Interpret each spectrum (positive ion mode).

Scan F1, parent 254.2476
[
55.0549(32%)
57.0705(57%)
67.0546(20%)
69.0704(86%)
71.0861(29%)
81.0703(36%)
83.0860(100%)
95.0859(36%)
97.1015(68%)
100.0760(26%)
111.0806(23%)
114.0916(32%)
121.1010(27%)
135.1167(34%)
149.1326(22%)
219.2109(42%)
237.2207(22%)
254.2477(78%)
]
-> C16H32NO+; most likely C16H31NO as [M+H]+. No structure assigned. RT 347 s.
Fragment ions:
- 55.0549 = C4H7+ (loss of C12H25NO)
- 57.0705 = C4H9+ (loss of C12H23NO)
- 67.0546 = C5H7+ (loss of C11H25NO)
- 69.0704 = C5H9+ (loss of C11H23NO)
- 71.0861 = C5H11+ (loss of C11H21NO)
- 81.0703 = C6H9+ (loss of C10H23NO)
- 83.0860 = C6H11+ (loss of C10H21NO)
- 95.0859 = C7H11+ (loss of C9H21NO)
- 97.1015 = C7H13+ (loss of C9H19NO)
- 100.0760 = C5H10NO+ (loss of C11H22)
- 111.0806 = C7H11O+ (loss of C9H21N)
- 114.0916 = C6H12NO+ (loss of C10H20)
- 121.1010 = C9H13+ (loss of C7H19NO)
- 135.1167 = C10H15+ (loss of C6H17NO)
- 219.2109 = C16H27+ (loss of H2O + NH3)
- 254.2477 = C16H32NO+ precursor

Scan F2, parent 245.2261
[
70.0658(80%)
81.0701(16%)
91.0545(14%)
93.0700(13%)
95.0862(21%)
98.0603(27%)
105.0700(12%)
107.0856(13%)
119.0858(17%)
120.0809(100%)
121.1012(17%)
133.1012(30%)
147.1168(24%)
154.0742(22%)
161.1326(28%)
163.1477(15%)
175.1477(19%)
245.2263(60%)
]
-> Small ions: 161.1326 C12H17+, 147.1168 C11H15+, 133.1012 C10H13+, 121.1012 C9H13+, 119.0858 C9H11+, 107.0856 C8H11+, 105.0700 C8H9+, 93.0700 C7H9+, 91.0545 C7H7+, 81.0701 C6H9+. RT 353 s.

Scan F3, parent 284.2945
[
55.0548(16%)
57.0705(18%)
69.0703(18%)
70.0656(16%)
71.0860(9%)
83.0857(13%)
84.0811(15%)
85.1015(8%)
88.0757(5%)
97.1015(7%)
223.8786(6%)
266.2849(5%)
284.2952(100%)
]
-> C18H38NO+; most likely C18H37NO as [M+H]+. No structure assigned. RT 333 s.
Chance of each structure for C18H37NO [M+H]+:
- N-octadecylidenehydroxylamine, CCCCCCCCCCCCCCCCCC=NO: 0.18
- not listed: 0.82
Fragment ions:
- 55.0548 = C4H7+
- 57.0705 = C4H9+
- 69.0703 = C5H9+
- 70.0656 = C4H8N+
- 71.0860 = C5H11+
- 83.0857 = C6H11+
- 84.0811 = C5H10N+
- 85.1015 = C6H13+ (loss of C12H25NO)
- 88.0757 = C4H10NO+ (loss of C14H28)
- 97.1015 = C7H13+ (loss of C11H25NO)
- 266.2849 = C18H36N+ (loss of H2O)
- 284.2952 = C18H38NO+ precursor

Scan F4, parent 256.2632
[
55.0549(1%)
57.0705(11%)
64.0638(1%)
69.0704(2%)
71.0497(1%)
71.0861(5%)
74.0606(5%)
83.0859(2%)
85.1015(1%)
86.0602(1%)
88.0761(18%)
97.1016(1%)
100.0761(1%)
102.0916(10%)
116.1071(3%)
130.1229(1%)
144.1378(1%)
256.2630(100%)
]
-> Likely Palmitamide, CCCCCCCCCCCCCCCC(N)=O or a close isomer (C16H33NO, [M+H]+). Likely class: Fatty Acyls. RT 358 s.
Chance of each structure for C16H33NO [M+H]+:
- Palmitamide, CCCCCCCCCCCCCCCC(N)=O: 0.71
- not listed: 0.29
Fragment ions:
- 55.0549 = C4H7+
- 57.0705 = C4H9+ (loss of C12H25NO)
- 69.0704 = C5H9+ (loss of C11H25NO)
- 71.0497 = C4H7O+ (loss of C12H27N)
- 71.0861 = C5H11+ (loss of C11H23NO)
- 74.0606 = C3H8NO+ (loss of C13H26)
- 83.0859 = C6H11+ (loss of C10H23NO)
- 85.1015 = C6H13+ (loss of C10H21NO)
- 88.0761 = C4H10NO+ (loss of C12H24)
- 97.1016 = C7H13+ (loss of C9H21NO)
- 100.0761 = C5H10NO+ (loss of C11H24)
- 102.0916 = C5H12NO+ (loss of C11H22)
- 116.1071 = C6H14NO+ (loss of C10H20)
- 130.1229 = C7H16NO+ (loss of C9H18)
- 256.2630 = C16H34NO+ precursor

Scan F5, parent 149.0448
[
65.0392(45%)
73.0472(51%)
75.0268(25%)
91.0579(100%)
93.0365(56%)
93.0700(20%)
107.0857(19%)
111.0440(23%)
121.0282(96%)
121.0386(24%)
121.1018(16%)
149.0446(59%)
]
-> Small ions: 111.0440 C6H7O2+. RT 334 s.

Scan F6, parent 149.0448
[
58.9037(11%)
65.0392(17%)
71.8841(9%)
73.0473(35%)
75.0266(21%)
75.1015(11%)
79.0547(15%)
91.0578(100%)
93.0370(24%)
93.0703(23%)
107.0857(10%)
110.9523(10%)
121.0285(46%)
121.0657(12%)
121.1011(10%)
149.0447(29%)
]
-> Small ions: 79.0547 C6H7+. RT 329 s.

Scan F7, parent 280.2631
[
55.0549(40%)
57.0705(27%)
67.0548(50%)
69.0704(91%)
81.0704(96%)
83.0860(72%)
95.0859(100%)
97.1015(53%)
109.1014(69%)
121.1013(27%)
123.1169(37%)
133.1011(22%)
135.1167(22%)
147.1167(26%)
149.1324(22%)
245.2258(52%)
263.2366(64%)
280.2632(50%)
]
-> A weak lead: FA 18:2 amide, C18H33NO, [M+H]+. RT 352 s.
Fragment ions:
- 55.0549 = C4H7+
- 57.0705 = C4H9+
- 67.0548 = C5H7+
- 69.0704 = C5H9+
- 81.0704 = C6H9+ (loss of C12H25NO)
- 83.0860 = C6H11+ (loss of C12H23NO)
- 95.0859 = C7H11+ (loss of C11H23NO)
- 97.1015 = C7H13+ (loss of C11H21NO)
- 109.1014 = C8H13+ (loss of C10H21NO)
- 121.1013 = C9H13+ (loss of C9H21NO)
- 123.1169 = C9H15+ (loss of C9H19NO)
- 133.1011 = C10H13+ (loss of C8H21NO)
- 135.1167 = C10H15+ (loss of C8H19NO)
- 147.1167 = C11H15+ (loss of C7H19NO)
- 149.1324 = C11H17+ (loss of C7H17NO)
- 245.2258 = C18H29+ (loss of H2O + NH3)
- 263.2366 = C18H31O+ (loss of NH3)
- 280.2632 = C18H34NO+ precursor

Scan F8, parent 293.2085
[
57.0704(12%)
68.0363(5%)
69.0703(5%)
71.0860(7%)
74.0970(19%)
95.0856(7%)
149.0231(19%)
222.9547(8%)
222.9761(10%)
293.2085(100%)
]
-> The ion is C16H30NaO3+. This ion alone may not settle the call. RT 331 s.

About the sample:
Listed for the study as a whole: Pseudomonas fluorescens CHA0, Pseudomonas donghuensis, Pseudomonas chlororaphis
Instrument: Q Exactive HF
Preparation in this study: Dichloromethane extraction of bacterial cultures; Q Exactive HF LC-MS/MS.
Extract: dichloromethane
Title: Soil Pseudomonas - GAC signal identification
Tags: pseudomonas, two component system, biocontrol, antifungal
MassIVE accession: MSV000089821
